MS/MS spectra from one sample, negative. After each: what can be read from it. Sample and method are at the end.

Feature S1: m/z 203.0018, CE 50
{"m_z": [124.0161,123.0445,122.0322,121.0289,119.0496,104.9766,97.0289,85.0289,69.0340], "ab": [6.2,4.6,4.7,100.0,9.1,3.4,9.1,9.6,5.1], "annotation": ["","C7H7O2- (loss of SO3)","","C7H5O2- (loss of H2O3S)","","","C5H5O2- (loss of C2H2O3S)","C4H5O2- (loss of C3H2O3S)","C4H5O- (loss of C3H2O4S)"]}
Call: Likely formula C7H8O5S ([M-H]-, ion C7H7O5S-). Confidence 0.85.

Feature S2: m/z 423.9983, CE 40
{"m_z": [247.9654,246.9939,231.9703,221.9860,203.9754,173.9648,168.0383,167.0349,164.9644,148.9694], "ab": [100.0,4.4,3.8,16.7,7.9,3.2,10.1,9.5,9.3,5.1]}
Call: Reads as inorganic or metal-containing ion. This scan alone may not settle the call. Confidence 0.78.

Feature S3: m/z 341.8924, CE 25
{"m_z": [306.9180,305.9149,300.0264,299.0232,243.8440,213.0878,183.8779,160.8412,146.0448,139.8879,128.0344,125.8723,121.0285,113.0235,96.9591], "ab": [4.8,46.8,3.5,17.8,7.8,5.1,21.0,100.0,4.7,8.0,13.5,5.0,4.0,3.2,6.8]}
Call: Reads as inorganic or metal-containing ion. Confidence 0.80.

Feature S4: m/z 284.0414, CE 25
{"m_z": [257.9623,240.9543,239.9516,237.9360,216.0273,200.9405,186.8555,96.9594,88.9873,60.9924], "ab": [10.1,3.1,43.4,3.4,8.7,3.8,4.1,3.1,100.0,8.8], "annotation": ["","","","","","","","","C2HO4- (loss of C9H9NO4)","CHO3-"]}
Call: Ion formula probably C11H10NO8-. Confidence 0.81.

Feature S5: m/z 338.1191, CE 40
{"m_z": [243.1141,212.0022,203.0020,200.0591,166.0985,165.0668,163.0399,148.0403,139.0875,133.0294,132.0215,123.0450,111.0925,102.9484,93.0344,80.9648,79.9571,71.0249], "ab": [7.6,32.5,11.1,18.0,100.0,18.5,30.1,7.2,5.3,80.2,29.8,29.2,8.1,6.5,37.9,9.8,13.5,9.2], "annotation": ["C14H15N2O2- (loss of CH5NO2S)","C8H6NO4S- (loss of C7H14N2)","C5H5N3O4S-•","C11H8N2O2-•","C8H12N3O- (loss of C7H8O3S)","C8H9N2O2- (loss of C7H11NO2S)","C9H7O3- (loss of C6H13N3OS)","C8H6NO2- (loss of C7H14N2O2S)","C7H11N2O- (loss of C8H9NO3S)","C8H5O2-","","C7H7O2-","C6H11N2-","","C6H5O-","HO3S-","","C2H3N2O-"]}
Call: [M-H]- of C15H21N3O4S; best candidate, uncertain: CC1(C)SC(CNC(=O)C(N)c2ccc(O)cc2)NC1C(=O)O. Confidence 0.51.

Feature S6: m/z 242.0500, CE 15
{"m_z": [242.0494,174.9561,162.0561,124.0073], "ab": [100.0,2.5,0.8,10.3], "annotation": ["C10H12NO4S- (precursor)","","C9H8NO2- (loss of CH4O2S)","C2H6NO3S- (loss of C8H6O)"]}
Call: Ion formula probably C10H12NO4S-. Confidence 0.64.
Candidates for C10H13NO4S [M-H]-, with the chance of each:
  phenylacetyltaurine, O=C(Cc1ccccc1)NCCS(=O)(=O)O, p=0.26
  not listed, p=0.74

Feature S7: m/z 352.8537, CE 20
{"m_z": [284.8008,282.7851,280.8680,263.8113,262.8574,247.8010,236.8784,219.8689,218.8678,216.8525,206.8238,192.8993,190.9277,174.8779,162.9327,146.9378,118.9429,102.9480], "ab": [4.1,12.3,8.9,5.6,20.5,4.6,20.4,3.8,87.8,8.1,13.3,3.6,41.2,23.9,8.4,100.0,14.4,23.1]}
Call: Reads as inorganic or metal-containing ion. Confidence 0.80.

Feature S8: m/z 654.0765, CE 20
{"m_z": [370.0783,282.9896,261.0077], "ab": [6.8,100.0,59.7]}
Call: Candidate ion formulas, none certain: C29H20NO17-, score 0.10. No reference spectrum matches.

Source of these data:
Study organism: Homo sapiens
Dataset: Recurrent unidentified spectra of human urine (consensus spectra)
